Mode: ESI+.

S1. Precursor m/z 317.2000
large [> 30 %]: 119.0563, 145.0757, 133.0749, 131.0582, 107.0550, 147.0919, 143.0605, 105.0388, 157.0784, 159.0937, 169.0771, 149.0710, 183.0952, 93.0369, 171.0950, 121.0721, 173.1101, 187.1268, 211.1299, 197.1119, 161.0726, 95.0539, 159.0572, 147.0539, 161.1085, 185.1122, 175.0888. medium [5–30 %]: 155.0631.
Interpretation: Fragments with one fitting formula: 145.0757 C9H9N2+, 143.0605 C9H7N2+. Elutes at 3.0 min.

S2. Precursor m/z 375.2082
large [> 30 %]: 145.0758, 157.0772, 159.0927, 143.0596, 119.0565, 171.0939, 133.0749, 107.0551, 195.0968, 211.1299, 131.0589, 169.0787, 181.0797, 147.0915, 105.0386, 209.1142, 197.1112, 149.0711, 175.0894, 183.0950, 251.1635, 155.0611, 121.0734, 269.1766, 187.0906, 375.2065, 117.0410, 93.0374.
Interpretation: Fragments with one fitting formula: 145.0758 C9H9N2+. Elutes at 2.7 min.

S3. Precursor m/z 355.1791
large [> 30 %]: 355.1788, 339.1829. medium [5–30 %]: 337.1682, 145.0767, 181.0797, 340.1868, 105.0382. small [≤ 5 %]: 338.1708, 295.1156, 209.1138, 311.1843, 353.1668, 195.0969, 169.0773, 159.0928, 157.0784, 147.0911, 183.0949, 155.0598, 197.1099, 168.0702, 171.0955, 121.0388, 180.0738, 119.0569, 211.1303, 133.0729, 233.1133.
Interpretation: Precursor loses H2O to 337.1682. Formula candidates: C17H28N2O4P+ (43% of fragment height); C18H28ClN2O3+ (43% of fragment height). The first would be C17H27N2O4P as [M+H]+. Assuming C17H28N2O4P+: fragments: 337.1682 C17H26N2O3P+, 155.0598 C10H7N2+, 121.0388 C6H5N2O+. Elutes at 2.9 min.

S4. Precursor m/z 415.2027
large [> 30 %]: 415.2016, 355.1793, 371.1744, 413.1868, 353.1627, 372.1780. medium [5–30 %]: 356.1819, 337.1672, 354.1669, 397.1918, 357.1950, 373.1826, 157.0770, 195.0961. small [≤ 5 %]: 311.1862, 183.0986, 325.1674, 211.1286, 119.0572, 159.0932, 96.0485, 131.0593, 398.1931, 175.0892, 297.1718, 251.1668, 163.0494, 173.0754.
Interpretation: Precursor loses H2O to 397.1918. Formula candidates: C26H27N2O3+ (50% of fragment height). The first would be C26H26N2O3 as [M+H]+. Assuming C26H27N2O3+: assigned ions: 397.1918 C26H25N2O2+, 371.1744 C24H23N2O2+, 357.1950 C24H25N2O+, 355.1793 C24H23N2O+. Elutes at 3.3 min.

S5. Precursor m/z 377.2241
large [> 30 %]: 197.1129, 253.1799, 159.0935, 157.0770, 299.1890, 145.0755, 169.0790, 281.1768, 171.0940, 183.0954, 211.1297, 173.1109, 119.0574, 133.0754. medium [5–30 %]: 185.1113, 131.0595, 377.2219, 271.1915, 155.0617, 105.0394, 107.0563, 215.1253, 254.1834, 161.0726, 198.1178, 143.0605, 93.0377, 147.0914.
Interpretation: Fragments with one fitting formula: 145.0755 C9H9N2+, 143.0605 C9H7N2+. Elutes at 2.9 min.

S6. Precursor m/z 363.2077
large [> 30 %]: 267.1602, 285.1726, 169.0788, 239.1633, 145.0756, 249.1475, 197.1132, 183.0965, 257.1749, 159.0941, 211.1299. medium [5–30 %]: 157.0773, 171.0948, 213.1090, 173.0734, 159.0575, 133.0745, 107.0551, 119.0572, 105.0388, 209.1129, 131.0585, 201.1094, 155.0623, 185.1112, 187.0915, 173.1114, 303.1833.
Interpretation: Fragments with one fitting formula: 145.0756 C9H9N2+. Elutes at 3.2 min.

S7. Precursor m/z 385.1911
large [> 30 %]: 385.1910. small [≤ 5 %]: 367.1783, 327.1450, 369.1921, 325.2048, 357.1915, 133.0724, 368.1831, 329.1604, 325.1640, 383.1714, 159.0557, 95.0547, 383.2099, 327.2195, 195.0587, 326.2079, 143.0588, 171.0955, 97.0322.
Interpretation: Best ion formula, uncertain: C25H25N2O2+. This scan alone may not settle the call. Elutes at 3.2 min.

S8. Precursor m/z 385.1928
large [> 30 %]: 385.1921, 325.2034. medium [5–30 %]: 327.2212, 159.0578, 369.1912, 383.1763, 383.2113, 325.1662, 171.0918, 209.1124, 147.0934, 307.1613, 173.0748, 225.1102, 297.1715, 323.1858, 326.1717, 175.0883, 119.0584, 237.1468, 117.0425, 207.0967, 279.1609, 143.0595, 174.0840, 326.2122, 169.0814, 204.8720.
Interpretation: Fragments with one fitting formula: 171.0918 C11H11N2+. Elutes at 2.3 min.

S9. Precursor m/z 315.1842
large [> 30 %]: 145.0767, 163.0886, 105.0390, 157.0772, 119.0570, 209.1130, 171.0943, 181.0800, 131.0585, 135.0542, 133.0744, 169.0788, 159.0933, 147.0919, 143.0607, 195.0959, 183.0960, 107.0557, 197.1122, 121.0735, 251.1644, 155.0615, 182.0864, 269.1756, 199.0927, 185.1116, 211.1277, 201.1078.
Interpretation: Fragments with one fitting formula: 143.0607 C9H7N2+. Elutes at 2.2 min.

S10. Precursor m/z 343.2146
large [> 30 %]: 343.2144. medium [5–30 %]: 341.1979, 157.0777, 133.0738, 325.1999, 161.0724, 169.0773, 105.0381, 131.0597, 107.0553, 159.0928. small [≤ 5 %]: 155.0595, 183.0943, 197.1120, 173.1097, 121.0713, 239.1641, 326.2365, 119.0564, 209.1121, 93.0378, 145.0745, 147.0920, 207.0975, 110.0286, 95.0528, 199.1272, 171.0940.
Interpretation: Unknown. Elutes at 3.3 min.

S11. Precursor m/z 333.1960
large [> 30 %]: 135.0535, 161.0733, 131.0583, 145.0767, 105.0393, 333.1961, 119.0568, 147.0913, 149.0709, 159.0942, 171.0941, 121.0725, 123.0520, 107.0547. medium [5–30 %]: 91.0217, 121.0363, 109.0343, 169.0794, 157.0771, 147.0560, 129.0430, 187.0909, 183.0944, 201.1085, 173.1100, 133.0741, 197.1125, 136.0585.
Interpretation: No confident match or formula. Elutes at 2.8 min.

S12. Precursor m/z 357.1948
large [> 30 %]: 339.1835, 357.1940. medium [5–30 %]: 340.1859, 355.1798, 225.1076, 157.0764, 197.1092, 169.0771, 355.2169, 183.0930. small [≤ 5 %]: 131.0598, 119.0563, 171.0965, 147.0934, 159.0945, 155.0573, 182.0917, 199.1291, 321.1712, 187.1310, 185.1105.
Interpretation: Precursor loses H2O to 339.1835. Fragments with one fitting formula: 157.0764 C10H9N2+. Elutes at 2.4 min.

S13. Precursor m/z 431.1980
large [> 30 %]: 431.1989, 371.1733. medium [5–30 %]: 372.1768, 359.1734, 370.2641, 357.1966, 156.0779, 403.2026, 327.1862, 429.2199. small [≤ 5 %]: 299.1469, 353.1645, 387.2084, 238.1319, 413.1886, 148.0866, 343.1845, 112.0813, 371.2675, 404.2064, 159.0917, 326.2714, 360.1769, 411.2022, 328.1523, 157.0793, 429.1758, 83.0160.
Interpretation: Precursor loses CO to 403.2026, C2H2O3 to 357.1966. Fragments with one fitting formula: 148.0866 C8H10N3+. Elutes at 3.3 min.

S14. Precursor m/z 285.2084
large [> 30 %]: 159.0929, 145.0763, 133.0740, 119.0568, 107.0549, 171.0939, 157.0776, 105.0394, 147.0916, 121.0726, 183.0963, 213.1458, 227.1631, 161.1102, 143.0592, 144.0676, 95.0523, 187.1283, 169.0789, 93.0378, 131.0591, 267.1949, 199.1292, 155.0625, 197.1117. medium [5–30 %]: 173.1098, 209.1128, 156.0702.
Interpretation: Fragments with one fitting formula: 145.0763 C9H9N2+. Elutes at 3.3 min.

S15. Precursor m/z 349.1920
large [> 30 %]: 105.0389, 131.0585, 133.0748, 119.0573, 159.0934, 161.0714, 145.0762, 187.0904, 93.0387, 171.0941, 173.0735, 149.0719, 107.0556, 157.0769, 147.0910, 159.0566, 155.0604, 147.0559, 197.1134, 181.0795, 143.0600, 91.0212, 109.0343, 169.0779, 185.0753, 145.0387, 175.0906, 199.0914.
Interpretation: Fragments with one fitting formula: 145.0762 C9H9N2+, 143.0600 C9H7N2+. Elutes at 3.0 min.

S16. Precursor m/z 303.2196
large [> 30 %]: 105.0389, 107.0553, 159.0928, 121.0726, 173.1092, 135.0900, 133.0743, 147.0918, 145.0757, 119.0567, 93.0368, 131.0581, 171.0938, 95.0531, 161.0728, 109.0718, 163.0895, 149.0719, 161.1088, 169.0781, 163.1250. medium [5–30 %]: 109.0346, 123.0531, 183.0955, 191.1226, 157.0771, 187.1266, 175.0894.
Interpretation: Fragments with one fitting formula: 145.0757 C9H9N2+. Elutes at 2.6 min.

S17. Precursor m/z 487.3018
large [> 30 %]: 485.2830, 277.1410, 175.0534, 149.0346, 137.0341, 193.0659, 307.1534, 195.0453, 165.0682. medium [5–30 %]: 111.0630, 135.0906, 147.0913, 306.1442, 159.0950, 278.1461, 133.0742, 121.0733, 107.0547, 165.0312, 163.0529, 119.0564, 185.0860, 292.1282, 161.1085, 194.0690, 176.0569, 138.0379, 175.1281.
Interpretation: Fragments with one fitting formula: 137.0341 C6H5N2O2+. Elutes at 3.2 min.

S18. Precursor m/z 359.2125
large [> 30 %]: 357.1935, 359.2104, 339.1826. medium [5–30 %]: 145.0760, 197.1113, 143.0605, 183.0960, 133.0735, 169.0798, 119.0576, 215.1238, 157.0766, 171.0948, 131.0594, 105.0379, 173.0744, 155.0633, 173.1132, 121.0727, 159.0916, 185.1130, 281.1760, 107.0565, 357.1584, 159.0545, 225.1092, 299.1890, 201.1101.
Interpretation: Fragments with one fitting formula: 157.0766 C10H9N2+, 145.0760 C9H9N2+, 143.0605 C9H7N2+. Elutes at 2.2 min.

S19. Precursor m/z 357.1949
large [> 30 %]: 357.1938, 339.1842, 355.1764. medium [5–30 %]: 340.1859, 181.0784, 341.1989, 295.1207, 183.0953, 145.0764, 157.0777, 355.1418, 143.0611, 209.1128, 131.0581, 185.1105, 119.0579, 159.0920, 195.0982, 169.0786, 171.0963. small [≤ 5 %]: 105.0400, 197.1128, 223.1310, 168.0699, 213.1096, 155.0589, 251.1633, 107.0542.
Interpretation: Precursor loses H2O to 339.1842. Fragments with one fitting formula: 145.0764 C9H9N2+. Elutes at 2.9 min.

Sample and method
Organism: Sarcophyton glaucum
Acquired on: maXis
Study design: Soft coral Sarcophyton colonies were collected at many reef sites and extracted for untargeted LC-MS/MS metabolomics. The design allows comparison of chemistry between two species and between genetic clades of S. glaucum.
This injection: method: C18 reverse phase, ESI positive, maXis; latitude and longitude as deposited: 7.27 N, 134.53 E; material: soft coral tissue, dried; genotype: clade F; extract: dichloromethane-methanol (1:1)
Project: Sarcophyton coral samples from Palau
